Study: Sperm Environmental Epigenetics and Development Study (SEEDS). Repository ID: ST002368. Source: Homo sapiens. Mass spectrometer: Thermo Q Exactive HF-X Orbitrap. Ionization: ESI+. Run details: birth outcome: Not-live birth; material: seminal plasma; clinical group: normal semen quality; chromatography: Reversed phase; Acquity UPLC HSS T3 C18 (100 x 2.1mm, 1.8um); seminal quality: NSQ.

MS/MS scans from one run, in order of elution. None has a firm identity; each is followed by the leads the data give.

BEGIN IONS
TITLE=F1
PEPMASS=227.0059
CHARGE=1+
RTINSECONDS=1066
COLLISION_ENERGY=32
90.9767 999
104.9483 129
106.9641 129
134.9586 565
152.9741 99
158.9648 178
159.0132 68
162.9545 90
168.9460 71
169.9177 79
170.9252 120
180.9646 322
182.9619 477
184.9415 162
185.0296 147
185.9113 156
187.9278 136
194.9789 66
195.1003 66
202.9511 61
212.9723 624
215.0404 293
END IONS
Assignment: Reads as inorganic or metal-containing ion. (p = 0.80) The spectrum may be mixed.

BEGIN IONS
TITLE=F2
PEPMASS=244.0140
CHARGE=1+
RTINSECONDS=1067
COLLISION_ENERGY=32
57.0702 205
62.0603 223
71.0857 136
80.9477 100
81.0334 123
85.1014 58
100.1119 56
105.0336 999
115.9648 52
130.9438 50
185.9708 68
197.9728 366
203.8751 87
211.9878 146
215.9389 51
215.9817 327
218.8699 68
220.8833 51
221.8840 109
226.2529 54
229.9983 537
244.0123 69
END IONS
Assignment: Neutral losses: C2H4 to 215.9817, C2H6O to 197.9728. Low-mass fragments fit 62.0603 C2H8NO+. The spectrum may be mixed.

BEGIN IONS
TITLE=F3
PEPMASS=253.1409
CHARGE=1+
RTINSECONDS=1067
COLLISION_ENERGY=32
57.0702 63 C4H9+
57.9350 79
74.9375 289
85.0643 51 C5H9O+
87.0805 501 C5H11O+
92.9494 48
97.0287 43 C5H5O2+
98.9841 260
99.0797 42 C6H11O+
141.0545 224 C7H9O3+
163.0080 51
175.0060 101
179.1065 88 C11H15O2+ loss of CH7NaO2
197.1172 552 C11H17O3+ loss of CH5NaO
201.0113 44
207.0160 55
210.8835 279
211.8828 138
212.8938 42
221.1162 105
228.8959 98
253.1423 999 C12H22NaO4+ precursor
END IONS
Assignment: Best ion formula, uncertain: C12H22NaO4+. The call may need more than this one scan. (p = 0.70) The spectrum may be mixed.

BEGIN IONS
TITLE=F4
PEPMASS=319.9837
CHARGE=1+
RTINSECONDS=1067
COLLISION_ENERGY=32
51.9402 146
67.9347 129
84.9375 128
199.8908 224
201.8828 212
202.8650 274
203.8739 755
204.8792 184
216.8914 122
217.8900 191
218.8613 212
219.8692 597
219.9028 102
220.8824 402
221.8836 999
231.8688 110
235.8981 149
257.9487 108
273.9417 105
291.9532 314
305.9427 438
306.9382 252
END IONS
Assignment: Reads as inorganic or metal-containing ion. (p = 0.80) The spectrum may be mixed.

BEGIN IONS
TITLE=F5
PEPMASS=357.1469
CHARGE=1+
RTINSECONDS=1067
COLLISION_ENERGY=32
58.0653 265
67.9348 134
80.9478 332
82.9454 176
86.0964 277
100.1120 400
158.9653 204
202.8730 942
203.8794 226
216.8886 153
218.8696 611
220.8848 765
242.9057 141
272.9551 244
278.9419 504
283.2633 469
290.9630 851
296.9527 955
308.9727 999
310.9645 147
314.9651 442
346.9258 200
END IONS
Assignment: Low-mass fragments fit 100.1120 C6H14N+, 86.0964 C5H12N+, 58.0653 C3H8N+. The spectrum may be mixed.

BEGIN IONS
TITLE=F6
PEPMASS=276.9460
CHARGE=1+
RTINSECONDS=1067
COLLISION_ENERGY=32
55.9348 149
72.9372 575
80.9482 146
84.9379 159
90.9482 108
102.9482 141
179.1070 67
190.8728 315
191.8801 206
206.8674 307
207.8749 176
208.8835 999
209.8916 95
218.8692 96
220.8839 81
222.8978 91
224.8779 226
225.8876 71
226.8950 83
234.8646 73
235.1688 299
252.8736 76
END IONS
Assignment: Reads as inorganic or metal-containing ion. (p = 0.80)

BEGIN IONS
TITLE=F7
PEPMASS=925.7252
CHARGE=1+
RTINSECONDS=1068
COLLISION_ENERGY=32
67.0541 24 C5H7+
71.0854 20 C5H11+
79.0543 21 C6H7+
81.0701 38 C6H9+
83.0851 13 C6H11+
91.0542 43 C7H7+
93.0699 22 C7H9+
95.0860 38 C7H11+
102.8503 33
102.8669 15
105.0695 35 C8H9+
109.1014 26 C8H13+
119.0849 40 C9H11+
131.0859 13 C10H11+
133.1012 22 C10H13+
203.1805 19 C15H23+
313.2746 70 C19H37O3+
327.2310 24 C22H31O2+
599.5074 32
621.4836 174 C39H66NaO4+
669.4847 88 C43H66NaO4+
925.7273 999 C59H98NaO6+ precursor
END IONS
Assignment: Ion C59H98NaO6+, likely [M+Na]+ of C59H98O6; structure open. (p = 0.88)

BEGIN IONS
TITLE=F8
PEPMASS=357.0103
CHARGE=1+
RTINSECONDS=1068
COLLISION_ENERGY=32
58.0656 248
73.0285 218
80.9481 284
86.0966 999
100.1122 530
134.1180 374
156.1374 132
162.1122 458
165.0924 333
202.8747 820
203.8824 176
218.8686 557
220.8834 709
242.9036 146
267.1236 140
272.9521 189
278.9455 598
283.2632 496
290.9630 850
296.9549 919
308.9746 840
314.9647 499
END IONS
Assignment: Reads as inorganic or metal-containing ion. (p = 0.80)

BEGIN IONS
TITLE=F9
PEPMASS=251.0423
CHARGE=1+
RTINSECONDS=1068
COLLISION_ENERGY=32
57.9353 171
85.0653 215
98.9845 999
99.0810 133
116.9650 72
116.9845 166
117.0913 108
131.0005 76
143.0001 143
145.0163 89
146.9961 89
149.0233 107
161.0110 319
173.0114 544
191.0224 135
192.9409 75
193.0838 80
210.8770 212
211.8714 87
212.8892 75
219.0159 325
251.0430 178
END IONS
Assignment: Neutral losses: CH4O to 219.0159. Low-mass fragments fit 99.0810 C6H11O+, 85.0653 C5H9O+. The spectrum may be mixed.

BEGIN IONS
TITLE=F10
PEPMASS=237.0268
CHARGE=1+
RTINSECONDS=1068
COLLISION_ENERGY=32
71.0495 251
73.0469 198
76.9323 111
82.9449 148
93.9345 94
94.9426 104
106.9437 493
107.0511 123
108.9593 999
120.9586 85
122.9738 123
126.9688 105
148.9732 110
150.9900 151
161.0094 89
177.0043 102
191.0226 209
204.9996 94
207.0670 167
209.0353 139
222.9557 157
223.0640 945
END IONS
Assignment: Low-mass fragments fit 71.0495 C4H7O+. The spectrum may be mixed.

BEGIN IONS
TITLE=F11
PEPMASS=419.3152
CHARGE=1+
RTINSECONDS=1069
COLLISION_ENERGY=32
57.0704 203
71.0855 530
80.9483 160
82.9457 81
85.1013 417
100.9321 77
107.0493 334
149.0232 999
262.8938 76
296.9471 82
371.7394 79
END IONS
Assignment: Formula candidates: C26H43O4+ (score 0.87, explains 65%). The first would be C26H42O4 as [M+H]+. If C26H43O4+: fragments: 149.0232 C8H5O3+, 107.0493 C7H7O+, 85.1013 C6H13+, 71.0855 C5H11+, 57.0704 C4H9+.

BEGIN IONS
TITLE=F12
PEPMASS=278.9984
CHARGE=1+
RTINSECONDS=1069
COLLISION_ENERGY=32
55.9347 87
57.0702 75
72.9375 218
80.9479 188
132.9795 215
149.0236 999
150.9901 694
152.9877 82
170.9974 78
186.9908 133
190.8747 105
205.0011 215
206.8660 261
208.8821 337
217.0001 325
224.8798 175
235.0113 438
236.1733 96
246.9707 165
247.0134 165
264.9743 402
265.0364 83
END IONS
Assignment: Reads as inorganic or metal-containing ion. (p = 0.80) The spectrum may be mixed.

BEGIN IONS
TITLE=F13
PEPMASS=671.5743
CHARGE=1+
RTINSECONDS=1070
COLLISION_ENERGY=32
81.0699 19 C6H9+
95.0857 27 C7H11+
109.1009 21 C8H13+
121.1016 16
123.1165 13
135.1178 26 C10H15+
147.1170 40 C11H15+
149.1324 19 C11H17+
161.1331 35 C12H17+
175.1488 20 C13H19+
303.2292 427 C18H32NaO2+
369.3532 39 C27H45+
671.5775 999 C45H76NaO2+ precursor
END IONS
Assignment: Tentatively the lipid CE 18:2 (C45H76O2, [M+Na]+). (p = 0.56)

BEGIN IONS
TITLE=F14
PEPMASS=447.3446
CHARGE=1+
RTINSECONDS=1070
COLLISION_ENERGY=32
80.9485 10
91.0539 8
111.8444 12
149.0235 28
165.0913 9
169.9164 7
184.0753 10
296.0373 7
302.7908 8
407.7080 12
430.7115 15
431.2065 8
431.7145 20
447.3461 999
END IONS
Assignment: Low-mass fragments fit 165.0913 C10H13O2+, 91.0539 C7H7+.

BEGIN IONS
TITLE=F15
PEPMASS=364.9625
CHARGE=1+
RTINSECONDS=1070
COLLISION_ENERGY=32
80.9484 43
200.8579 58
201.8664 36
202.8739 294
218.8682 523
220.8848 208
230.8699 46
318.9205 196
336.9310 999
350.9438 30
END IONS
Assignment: Reads as inorganic or metal-containing ion. (p = 0.80)
